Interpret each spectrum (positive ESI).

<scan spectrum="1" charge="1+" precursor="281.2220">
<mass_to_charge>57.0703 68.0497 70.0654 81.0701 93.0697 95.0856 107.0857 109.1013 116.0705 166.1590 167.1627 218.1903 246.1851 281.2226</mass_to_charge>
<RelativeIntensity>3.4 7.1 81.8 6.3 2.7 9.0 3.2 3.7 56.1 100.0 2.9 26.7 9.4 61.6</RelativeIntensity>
<assignment>"" "C4H6N+" "C4H8N+" "C6H9+" "" "C7H11+ (C9H18N2O2 lost)" "" "" "C5H10NO2+ (C11H19N lost)" "C11H20N+ (C5H9NO2 lost)" "" "C15H24N+ (CH5NO2 lost)" "C16H24NO+ (H2O + NH3 lost)" "precursor"</assignment>
</scan>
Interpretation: Best ion formula, uncertain: C16H29N2O2+. Class: Carboxylic acids and derivatives. Estimated probability 0.68. It comes off at 278 s.

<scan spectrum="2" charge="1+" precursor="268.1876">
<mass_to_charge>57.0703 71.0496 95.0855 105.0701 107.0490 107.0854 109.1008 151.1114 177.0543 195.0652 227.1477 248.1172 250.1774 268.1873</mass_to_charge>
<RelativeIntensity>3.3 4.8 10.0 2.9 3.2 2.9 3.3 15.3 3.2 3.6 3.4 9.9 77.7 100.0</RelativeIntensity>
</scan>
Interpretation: Tentative formulas, best first: C13H27NNaO3+ (71% of fragment height). Losses from the precursor: H2O to 250.1774. Fragments with one fitting formula: 71.0496 C4H7O+. It comes off at 278 s.

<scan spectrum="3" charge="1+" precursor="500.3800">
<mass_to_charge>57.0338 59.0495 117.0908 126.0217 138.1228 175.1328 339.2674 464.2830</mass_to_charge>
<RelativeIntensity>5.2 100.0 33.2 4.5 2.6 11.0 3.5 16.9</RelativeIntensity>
<assignment>"C3H5O+" "C3H7O+" "C6H13O2+" "" "" "C9H19O3+" "" ""</assignment>
</scan>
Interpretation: [M+NH4]+ of C24H50O9, probably PPG (8), CC(O)COC(C)COC(C)COC(C)COC(C)COC(C)COC(C)COC(C)CO. Class: Organooxygen compounds. Estimated probability 0.71. It comes off at 279 s.
Chance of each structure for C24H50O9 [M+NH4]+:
71% PPG (8), CC(O)COC(C)COC(C)COC(C)COC(C)COC(C)COC(C)COC(C)CO
6% CC(O)COC(C)COC(C)COC(C)COCC(C)OCC(C)OCC(C)OCC(C)O
23% none of these

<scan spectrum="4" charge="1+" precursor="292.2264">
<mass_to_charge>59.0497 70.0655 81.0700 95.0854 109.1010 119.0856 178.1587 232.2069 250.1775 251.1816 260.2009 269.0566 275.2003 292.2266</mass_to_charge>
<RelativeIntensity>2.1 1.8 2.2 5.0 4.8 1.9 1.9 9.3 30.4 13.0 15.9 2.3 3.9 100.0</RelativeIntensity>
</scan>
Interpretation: Best ion formula, uncertain: C18H30NO2+. A better scan would help confirm this. It comes off at 280 s.

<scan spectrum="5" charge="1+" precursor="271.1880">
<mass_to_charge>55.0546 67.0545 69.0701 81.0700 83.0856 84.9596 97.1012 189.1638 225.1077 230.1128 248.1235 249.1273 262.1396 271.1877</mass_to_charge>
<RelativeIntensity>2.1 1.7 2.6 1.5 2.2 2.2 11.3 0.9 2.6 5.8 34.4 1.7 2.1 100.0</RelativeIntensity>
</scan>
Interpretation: Best ion formula, uncertain: C13H28NaO4+. Another ion of the same compound would help confirm this. It comes off at 280 s.

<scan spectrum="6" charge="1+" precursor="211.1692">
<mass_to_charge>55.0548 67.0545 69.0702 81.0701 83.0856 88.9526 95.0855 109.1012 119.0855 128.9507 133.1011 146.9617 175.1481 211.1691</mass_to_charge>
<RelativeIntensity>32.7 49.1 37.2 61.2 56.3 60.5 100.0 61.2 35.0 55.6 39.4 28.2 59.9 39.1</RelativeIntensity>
<assignment>"C4H7+ (C9H16O2 lost)" "C5H7+ (C8H16O2 lost)" "C5H9+ (C8H14O2 lost)" "C6H9+ (C7H14O2 lost)" "C6H11+ (C7H12O2 lost)" "" "C7H11+ (C6H12O2 lost)" "C8H13+ (C5H10O2 lost)" "" "" "C10H13+ (C3H10O2 lost)" "" "C13H19+ (2 H2O lost)" "precursor"</assignment>
</scan>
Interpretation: Probably FA 13:1;O, C13H24O3, as [M+H-H2O]+. Estimated probability 0.72. It comes off at 281 s.

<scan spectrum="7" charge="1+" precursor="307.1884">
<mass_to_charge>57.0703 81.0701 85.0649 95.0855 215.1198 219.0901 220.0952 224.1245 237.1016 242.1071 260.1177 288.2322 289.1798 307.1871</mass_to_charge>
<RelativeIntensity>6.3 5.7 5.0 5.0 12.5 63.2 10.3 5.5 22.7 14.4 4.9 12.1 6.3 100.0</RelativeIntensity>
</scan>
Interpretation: Best ion formula, uncertain: C16H28NaO4+. Another ion of the same compound would help confirm this. It comes off at 281 s.

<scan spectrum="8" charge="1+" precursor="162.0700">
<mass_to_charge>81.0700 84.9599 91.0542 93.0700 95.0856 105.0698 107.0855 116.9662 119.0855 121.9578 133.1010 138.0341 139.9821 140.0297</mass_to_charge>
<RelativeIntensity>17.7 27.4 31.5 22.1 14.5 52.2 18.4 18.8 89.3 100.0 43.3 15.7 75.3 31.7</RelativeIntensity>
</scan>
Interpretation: Fragments with one fitting formula: 95.0856 C7H11+, 81.0700 C6H9+. It comes off at 281 s.

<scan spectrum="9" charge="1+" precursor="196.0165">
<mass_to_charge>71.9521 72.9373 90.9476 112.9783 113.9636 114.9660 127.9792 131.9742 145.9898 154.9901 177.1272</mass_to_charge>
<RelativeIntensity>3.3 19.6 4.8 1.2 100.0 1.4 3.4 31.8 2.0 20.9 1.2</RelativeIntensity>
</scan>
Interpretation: Reads as inorganic or metal-containing ion. Estimated probability 0.80. It comes off at 281 s.

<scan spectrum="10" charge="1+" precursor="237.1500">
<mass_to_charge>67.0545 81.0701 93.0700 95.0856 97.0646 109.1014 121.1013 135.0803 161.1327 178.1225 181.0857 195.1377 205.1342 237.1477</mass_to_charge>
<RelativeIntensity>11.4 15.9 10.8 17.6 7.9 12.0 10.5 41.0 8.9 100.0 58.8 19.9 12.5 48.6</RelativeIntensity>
<assignment>"C5H7+ (C9H14O3 lost)" "C6H9+ (C8H12O3 lost)" "C7H9+ (C7H12O3 lost)" "C7H11+ (C7H10O3 lost)" "C6H9O+ (C8H12O2 lost)" "C8H13+ (C6H8O3 lost)" "C9H13+ (C5H8O3 lost)" "C9H11O+ (C5H10O2 lost)" "C12H17+ (C2H4O3 lost)" "" "C10H13O3+ (C4H8 lost)" "C12H19O2+ (C2H2O lost)" "" "precursor"</assignment>
</scan>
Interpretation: The ion is C14H21O3+. Estimated probability 0.91. It comes off at 281 s.

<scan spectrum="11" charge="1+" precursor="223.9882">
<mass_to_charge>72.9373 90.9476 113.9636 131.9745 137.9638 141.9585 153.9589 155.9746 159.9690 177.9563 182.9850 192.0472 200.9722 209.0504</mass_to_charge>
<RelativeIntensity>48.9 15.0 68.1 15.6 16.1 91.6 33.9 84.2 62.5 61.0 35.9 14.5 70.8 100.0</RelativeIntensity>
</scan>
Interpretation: Reads as inorganic or metal-containing ion. Estimated probability 0.80. It comes off at 282 s.

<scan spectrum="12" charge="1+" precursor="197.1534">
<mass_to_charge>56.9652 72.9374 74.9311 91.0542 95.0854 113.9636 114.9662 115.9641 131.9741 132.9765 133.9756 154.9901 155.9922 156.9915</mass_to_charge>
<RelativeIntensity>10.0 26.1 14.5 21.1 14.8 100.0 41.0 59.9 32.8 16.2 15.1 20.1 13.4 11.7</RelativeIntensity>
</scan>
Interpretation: Best ion formula, uncertain: C12H21O2+. Some main peaks are unassigned, so the spectrum may be mixed. It comes off at 282 s.

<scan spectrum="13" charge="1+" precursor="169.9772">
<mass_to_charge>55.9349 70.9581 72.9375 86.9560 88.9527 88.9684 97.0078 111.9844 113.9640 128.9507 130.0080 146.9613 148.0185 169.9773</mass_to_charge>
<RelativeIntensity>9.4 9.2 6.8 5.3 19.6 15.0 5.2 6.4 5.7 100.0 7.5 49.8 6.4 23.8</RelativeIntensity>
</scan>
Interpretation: Reads as inorganic or metal-containing ion. Estimated probability 0.80. It comes off at 283 s.

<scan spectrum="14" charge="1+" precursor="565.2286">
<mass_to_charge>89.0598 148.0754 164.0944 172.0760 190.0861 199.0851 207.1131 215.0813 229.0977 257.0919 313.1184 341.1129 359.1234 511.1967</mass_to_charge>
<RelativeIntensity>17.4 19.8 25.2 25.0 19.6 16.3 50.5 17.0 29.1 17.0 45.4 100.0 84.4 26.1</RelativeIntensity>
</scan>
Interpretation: Tentative formulas, best first: C29H33N4O8+ (96% of fragment height). Losses from the precursor: 3 H2O to 511.1967. Fragments with one fitting formula: 89.0598 C4H9O2+. Often a marker: 89.0598 (polyethylene glycol unit); isomers are possible. It comes off at 284 s.

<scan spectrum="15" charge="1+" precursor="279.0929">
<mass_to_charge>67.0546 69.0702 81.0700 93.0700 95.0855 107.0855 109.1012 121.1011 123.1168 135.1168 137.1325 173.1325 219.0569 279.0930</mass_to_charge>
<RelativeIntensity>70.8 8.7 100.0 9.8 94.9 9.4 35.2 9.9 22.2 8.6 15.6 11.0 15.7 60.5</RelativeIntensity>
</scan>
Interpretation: The ion is C18H16OP+. It comes off at 286 s.

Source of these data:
Sample origin: Mus musculus
Acquired on: Q Exactive
Extract: methanol-water (4:1)
Health: healthy
Method: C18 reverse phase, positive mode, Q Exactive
Strain: C57BL/6N
Material: serum
Treatment: control (no sleep deprivation)
Data set: ONR Primary - plasma
MassIVE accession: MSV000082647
